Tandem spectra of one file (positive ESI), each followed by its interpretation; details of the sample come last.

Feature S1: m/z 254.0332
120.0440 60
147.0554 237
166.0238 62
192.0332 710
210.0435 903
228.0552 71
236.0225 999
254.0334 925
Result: Likely calcium adduct ion: CaC9H12NO5+. Retention time: 1.6 min.

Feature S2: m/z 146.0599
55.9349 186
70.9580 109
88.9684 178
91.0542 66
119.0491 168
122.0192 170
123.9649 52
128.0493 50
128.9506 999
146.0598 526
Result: Ion formula C9H8NO+; adduct and structure open. Some main peaks are unassigned, so the spectrum may be mixed. Retention time: 1.6 min.

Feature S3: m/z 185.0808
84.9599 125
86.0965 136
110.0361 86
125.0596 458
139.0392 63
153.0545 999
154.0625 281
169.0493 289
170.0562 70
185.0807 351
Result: Mass differences fit CH4O to 153.0545, C2H4O2 to 125.0596. Fragments with one fitting formula: 170.0562 C6H8N3O3+, 153.0545 C8H9O3+, 139.0392 C7H7O3+, 125.0596 C7H9O2+. Retention time: 1.9 min.

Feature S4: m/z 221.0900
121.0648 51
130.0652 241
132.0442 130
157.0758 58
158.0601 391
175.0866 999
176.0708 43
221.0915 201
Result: Likely formula C11H12N2O3 ([M+H]+, ion C11H13N2O3+). Likely class: Carboxylic acids and derivatives. Retention time: 2.0 min.
Peak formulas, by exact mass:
- 121.0648: C8H9O+
- 130.0652: C9H8N+ (loss of C2H5NO3)
- 132.0442: C8H6NO+ (loss of C3H7NO2)
- 157.0758: C10H9N2+ (loss of CH2O2 + H2O)
- 158.0601: C10H8NO+ (loss of CH5NO2)
- 175.0866: C10H11N2O+ (loss of CH2O2)
- 176.0708: C10H10NO2+ (loss of CH3NO)
- 221.0915: precursor
Structure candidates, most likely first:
- Oxindolylalanine, NC(CC1C(=O)Nc2ccccc21)C(=O)O as [M+H]+ 0.10
- 2-hydroxy-tryptophan, NC(Cc1c(O)[nH]c2ccccc12)C(=O)O as [M+H]+ 0.06
- NC(Cc1cccc(CC(=O)NO)c1)C(=O)O as [M+H-H2O]+ 0.03
- none of these 0.81

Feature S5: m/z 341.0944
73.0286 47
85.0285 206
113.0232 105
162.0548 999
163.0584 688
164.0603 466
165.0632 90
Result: Fragments with one fitting formula: 113.0232 C5H5O3+, 85.0285 C4H5O2+. Retention time: 2.1 min.

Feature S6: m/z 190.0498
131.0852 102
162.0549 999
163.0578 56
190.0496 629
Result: Tentatively Kynurenic acid, O=C(O)c1cc(=O)c2ccccc2[nH]1 (C10H7NO3, [M+H]+). Likely class: Quinolines and derivatives. Retention time: 2.2 min.
Peak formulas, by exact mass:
- 162.0549: C9H8NO2+ (loss of CO)
- 190.0496: precursor
Structure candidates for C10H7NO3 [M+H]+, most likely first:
- Kynurenic acid, O=C(O)c1cc(=O)c2ccccc2[nH]1 0.54
- 8-hydroxy-2-quinolinecarboxylic acid, O=C(O)c1ccc2cccc(O)c2n1 0.05
- none of these 0.41

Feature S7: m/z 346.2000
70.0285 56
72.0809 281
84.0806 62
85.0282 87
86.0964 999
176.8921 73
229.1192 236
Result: Fragments with one fitting formula: 86.0964 C5H12N+, 85.0282 C4H5O2+, 84.0806 C5H10N+, 72.0809 C4H10N+, 70.0285 C3H4NO+. Often a marker: 86.0964 (leucine or isoleucine immonium); isomers are possible. Candidate ion formulas, none certain: C20H28NO4+ (75% of fragment height). Retention time: 2.2 min.

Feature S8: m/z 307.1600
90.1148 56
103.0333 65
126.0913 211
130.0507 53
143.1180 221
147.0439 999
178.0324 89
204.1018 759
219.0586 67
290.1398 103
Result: Fragments with one fitting formula: 143.1180 C7H15N2O+, 126.0913 C7H12NO+. Retention time: 2.2 min.

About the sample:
Organism or sample type: Mus musculus
Mass spectrometer: Q Exactive
Run details: extract: methanol-water (1:1); method: C18 reverse phase, positive ESI, Q Exactive; sex: female
Dataset: ABX 3D Mouse Plates 17-21
Accession: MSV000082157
